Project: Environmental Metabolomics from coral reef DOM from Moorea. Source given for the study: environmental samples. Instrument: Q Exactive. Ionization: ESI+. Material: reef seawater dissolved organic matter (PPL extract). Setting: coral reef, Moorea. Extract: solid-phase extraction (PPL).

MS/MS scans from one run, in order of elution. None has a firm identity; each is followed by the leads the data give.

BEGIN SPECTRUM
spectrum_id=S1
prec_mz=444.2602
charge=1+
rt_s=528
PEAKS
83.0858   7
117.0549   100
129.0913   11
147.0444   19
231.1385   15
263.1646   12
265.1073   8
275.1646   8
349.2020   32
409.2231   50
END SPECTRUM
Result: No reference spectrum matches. Formula: undetermined. Small ions: 129.0913 C7H13O2+, 117.0549 C5H9O3+, 83.0858 C6H11+.

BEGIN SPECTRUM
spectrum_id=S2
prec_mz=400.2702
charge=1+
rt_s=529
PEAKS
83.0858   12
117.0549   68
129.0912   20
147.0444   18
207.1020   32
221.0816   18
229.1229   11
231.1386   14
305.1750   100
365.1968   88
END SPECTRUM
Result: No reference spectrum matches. Formula: undetermined. Small ions: 129.0912 C7H13O2+, 117.0549 C5H9O3+, 83.0858 C6H11+.

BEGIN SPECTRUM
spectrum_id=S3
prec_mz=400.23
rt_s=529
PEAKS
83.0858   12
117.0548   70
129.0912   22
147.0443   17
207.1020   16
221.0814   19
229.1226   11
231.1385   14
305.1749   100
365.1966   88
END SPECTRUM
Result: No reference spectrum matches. Formula: undetermined. Small ions: 129.0912 C7H13O2+, 117.0548 C5H9O3+, 83.0858 C6H11+.

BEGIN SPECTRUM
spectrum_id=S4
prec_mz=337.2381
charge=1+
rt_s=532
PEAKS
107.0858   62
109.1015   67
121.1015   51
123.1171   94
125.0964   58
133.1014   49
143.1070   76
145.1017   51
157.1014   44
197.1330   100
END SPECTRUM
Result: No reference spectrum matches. Formula: undetermined. Small ions: 145.1017 C11H13+, 143.1070 C8H15O2+, 133.1014 C10H13+, 125.0964 C8H13O+, 123.1171 C9H15+, 121.1015 C9H13+, 109.1015 C8H13+, 107.0858 C8H11+.

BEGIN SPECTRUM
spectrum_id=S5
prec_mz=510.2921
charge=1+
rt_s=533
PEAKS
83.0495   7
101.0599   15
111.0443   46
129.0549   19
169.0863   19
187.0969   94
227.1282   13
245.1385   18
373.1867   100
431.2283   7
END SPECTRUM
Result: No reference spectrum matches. Formula: undetermined. Small ions: 129.0549 C6H9O3+, 111.0443 C6H7O2+, 101.0599 C5H9O2+, 83.0495 C5H7O+.

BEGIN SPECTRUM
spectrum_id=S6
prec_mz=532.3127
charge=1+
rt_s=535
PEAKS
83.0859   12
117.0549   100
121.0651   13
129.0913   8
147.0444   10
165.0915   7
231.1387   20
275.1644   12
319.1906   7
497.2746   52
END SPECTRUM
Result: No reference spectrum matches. Formula: undetermined. Small ions: 165.0915 C10H13O2+, 129.0913 C7H13O2+, 121.0651 C8H9O+, 117.0549 C5H9O3+, 83.0859 C6H11+.

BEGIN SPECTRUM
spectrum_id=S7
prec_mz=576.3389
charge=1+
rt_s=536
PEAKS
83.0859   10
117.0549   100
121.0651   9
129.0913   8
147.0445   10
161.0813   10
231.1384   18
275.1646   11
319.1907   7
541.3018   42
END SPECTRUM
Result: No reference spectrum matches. Formula: undetermined. Small ions: 161.0813 C7H13O4+, 129.0913 C7H13O2+, 121.0651 C8H9O+, 117.0549 C5H9O3+, 83.0859 C6H11+.

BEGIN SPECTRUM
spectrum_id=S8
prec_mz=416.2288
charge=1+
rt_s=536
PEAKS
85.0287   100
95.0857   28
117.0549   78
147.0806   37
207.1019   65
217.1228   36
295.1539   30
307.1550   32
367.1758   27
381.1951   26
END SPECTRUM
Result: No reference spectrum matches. Formula: undetermined. Small ions: 117.0549 C5H9O3+, 95.0857 C7H11+, 85.0287 C4H5O2+.

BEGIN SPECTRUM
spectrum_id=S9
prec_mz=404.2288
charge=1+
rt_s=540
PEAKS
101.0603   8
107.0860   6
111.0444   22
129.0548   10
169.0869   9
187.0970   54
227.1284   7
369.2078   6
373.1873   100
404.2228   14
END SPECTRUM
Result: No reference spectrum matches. Formula: undetermined. Small ions: 169.0869 C9H13O3+, 129.0548 C6H9O3+, 111.0444 C6H7O2+, 107.0860 C8H11+, 101.0603 C5H9O2+.

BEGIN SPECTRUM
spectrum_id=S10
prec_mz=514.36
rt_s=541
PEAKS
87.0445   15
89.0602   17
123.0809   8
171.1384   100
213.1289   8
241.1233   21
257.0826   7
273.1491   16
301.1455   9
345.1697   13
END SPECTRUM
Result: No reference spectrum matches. Formula: undetermined. Small ions: 171.1384 C10H19O2+, 123.0809 C8H11O+, 89.0602 C4H9O2+, 87.0445 C4H7O2+.

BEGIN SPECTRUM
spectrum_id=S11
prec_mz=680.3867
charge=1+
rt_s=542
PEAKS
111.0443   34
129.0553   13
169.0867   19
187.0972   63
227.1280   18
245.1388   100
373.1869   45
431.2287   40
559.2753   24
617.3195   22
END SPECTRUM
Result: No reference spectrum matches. Formula: undetermined. Small ions: 169.0867 C9H13O3+, 129.0553 C6H9O3+, 111.0443 C6H7O2+.

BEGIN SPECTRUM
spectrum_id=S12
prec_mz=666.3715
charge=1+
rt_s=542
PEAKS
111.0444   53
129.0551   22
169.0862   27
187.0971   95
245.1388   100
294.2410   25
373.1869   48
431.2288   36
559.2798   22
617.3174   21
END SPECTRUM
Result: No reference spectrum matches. Formula: undetermined. Small ions: 129.0551 C6H9O3+, 111.0444 C6H7O2+.

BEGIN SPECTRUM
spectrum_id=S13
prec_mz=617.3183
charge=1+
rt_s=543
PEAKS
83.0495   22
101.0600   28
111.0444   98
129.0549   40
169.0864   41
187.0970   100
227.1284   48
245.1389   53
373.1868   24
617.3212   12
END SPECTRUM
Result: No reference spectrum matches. Formula: undetermined. Small ions: 169.0864 C9H13O3+, 129.0549 C6H9O3+, 111.0444 C6H7O2+, 101.0600 C5H9O2+, 83.0495 C5H7O+.

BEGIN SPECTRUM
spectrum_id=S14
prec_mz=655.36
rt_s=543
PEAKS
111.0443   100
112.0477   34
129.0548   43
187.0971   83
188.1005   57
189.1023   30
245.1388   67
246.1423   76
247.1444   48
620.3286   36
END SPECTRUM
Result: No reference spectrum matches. Formula: undetermined. Small ions: 129.0548 C6H9O3+, 111.0443 C6H7O2+.

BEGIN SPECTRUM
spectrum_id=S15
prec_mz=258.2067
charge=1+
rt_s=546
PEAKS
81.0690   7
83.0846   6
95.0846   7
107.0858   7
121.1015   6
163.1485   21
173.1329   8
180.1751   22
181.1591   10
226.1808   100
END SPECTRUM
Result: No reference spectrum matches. Formula: undetermined.

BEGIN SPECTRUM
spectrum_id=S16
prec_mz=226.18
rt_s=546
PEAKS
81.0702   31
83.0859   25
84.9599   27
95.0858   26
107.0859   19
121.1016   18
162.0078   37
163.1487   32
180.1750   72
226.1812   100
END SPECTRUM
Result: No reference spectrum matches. Formula: undetermined. Small ions: 163.1487 C12H19+, 121.1016 C9H13+, 107.0859 C8H11+, 95.0858 C7H11+, 83.0859 C6H11+, 81.0702 C6H9+.

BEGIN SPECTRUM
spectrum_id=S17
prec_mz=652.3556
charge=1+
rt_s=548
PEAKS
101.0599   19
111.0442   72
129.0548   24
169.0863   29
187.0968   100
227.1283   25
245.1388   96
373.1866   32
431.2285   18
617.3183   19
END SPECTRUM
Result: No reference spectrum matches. Formula: undetermined. Small ions: 129.0548 C6H9O3+, 111.0442 C6H7O2+, 101.0599 C5H9O2+.

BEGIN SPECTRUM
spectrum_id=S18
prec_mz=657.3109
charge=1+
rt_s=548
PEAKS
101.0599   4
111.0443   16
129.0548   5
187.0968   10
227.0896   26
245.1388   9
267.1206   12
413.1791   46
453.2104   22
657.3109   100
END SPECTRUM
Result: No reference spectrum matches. Formula: undetermined. Small ions: 129.0548 C6H9O3+, 111.0443 C6H7O2+, 101.0599 C5H9O2+.

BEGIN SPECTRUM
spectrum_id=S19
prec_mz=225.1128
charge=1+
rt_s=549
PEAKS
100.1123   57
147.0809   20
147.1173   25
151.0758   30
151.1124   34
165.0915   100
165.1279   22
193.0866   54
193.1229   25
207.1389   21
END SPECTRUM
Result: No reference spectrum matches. Formula: undetermined. Small ions: 165.1279 C11H17O+, 165.0915 C10H13O2+, 151.1124 C10H15O+, 151.0758 C9H11O2+, 147.1173 C11H15+.

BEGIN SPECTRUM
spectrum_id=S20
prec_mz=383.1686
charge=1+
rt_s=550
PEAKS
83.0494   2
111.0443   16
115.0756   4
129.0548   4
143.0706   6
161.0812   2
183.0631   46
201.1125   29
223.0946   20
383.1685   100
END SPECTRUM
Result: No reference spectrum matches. Formula: undetermined. Small ions: 143.0706 C7H11O3+, 129.0548 C6H9O3+, 115.0756 C6H11O2+, 111.0443 C6H7O2+.

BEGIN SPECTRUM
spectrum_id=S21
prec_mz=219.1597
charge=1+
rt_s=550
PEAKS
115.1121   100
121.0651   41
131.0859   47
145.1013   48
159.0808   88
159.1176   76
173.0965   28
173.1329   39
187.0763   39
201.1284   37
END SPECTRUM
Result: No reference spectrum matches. Formula: undetermined. Small ions: 115.1121 C7H15O+.

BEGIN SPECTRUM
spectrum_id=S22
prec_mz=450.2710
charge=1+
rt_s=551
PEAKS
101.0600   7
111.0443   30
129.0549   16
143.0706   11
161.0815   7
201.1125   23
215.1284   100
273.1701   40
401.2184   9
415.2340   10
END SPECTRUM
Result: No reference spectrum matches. Formula: undetermined. Small ions: 161.0815 C7H13O4+, 143.0706 C7H11O3+, 129.0549 C6H9O3+, 111.0443 C6H7O2+, 101.0600 C5H9O2+.

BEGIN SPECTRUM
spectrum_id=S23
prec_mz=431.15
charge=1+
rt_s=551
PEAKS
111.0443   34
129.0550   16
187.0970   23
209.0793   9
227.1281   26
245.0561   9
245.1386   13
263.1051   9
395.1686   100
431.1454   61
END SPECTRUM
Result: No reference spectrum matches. Formula: undetermined. Small ions: 129.0550 C6H9O3+, 111.0443 C6H7O2+.

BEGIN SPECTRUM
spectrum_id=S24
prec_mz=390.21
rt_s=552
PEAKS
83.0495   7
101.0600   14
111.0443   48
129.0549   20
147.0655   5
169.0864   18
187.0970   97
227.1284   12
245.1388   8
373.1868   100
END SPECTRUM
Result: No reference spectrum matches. Formula: undetermined. Small ions: 169.0864 C9H13O3+, 147.0655 C6H11O4+, 129.0549 C6H9O3+, 111.0443 C6H7O2+, 101.0600 C5H9O2+, 83.0495 C5H7O+.

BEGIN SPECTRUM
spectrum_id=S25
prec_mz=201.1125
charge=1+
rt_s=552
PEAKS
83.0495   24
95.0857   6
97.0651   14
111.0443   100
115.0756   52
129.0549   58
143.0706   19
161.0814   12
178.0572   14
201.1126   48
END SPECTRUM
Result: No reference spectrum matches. Formula: undetermined. Small ions: 161.0814 C7H13O4+, 143.0706 C7H11O3+, 129.0549 C6H9O3+, 115.0756 C6H11O2+, 111.0443 C6H7O2+, 97.0651 C6H9O+, 95.0857 C7H11+, 83.0495 C5H7O+.

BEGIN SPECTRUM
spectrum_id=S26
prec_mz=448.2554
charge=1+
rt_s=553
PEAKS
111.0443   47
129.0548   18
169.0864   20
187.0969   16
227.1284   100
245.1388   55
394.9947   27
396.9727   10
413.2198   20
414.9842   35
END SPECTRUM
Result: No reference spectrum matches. Formula: undetermined. Small ions: 169.0864 C9H13O3+, 129.0548 C6H9O3+, 111.0443 C6H7O2+.

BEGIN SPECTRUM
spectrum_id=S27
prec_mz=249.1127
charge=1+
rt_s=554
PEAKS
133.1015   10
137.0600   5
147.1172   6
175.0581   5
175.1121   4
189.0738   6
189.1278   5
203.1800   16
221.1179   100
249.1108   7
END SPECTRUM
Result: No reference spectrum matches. Formula: undetermined. Small ions: 147.1172 C11H15+, 133.1015 C10H13+.

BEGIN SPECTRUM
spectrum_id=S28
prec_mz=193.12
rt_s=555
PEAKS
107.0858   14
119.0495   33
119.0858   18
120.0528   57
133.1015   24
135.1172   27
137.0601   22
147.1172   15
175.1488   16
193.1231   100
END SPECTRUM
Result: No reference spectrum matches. Formula: undetermined. Small ions: 119.0858 C9H11+.

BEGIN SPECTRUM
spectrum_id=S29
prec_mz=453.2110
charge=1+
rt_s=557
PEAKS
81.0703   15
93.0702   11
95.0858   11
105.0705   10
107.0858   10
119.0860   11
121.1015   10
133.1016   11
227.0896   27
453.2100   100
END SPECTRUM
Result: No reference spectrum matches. Formula: undetermined. Small ions: 133.1016 C10H13+, 121.1015 C9H13+, 119.0860 C9H11+, 107.0858 C8H11+, 105.0705 C8H9+, 95.0858 C7H11+, 93.0702 C7H9+, 81.0703 C6H9+.

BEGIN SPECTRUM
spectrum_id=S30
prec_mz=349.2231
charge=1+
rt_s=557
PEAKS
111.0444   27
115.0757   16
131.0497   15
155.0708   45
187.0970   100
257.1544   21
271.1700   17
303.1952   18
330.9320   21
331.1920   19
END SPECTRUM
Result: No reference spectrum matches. Formula: undetermined. Small ions: 115.0757 C6H11O2+, 111.0444 C6H7O2+.

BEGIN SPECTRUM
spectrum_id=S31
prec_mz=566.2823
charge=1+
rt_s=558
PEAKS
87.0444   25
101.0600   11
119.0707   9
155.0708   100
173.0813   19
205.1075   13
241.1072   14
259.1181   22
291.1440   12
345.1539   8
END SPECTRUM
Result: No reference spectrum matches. Formula: undetermined. Small ions: 173.0813 C8H13O4+, 155.0708 C8H11O3+, 119.0707 C5H11O3+, 101.0600 C5H9O2+, 87.0444 C4H7O2+.

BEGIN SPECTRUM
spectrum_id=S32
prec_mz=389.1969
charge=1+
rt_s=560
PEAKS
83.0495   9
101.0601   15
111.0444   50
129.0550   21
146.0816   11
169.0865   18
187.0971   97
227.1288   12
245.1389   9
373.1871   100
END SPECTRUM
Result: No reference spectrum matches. Formula: undetermined. Small ions: 169.0865 C9H13O3+, 146.0816 C6H12NO3+, 129.0550 C6H9O3+, 111.0444 C6H7O2+, 101.0601 C5H9O2+, 83.0495 C5H7O+.

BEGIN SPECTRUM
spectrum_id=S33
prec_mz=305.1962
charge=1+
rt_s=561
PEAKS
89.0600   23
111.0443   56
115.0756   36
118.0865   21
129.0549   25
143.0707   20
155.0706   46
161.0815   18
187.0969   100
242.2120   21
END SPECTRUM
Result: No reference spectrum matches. Formula: undetermined. Small ions: 161.0815 C7H13O4+, 143.0707 C7H11O3+, 129.0549 C6H9O3+, 118.0865 C5H12NO2+, 115.0756 C6H11O2+, 89.0600 C4H9O2+.

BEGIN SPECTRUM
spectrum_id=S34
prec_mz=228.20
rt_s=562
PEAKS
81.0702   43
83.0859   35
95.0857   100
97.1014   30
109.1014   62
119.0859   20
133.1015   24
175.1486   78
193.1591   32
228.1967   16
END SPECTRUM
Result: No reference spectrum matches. Formula: undetermined.
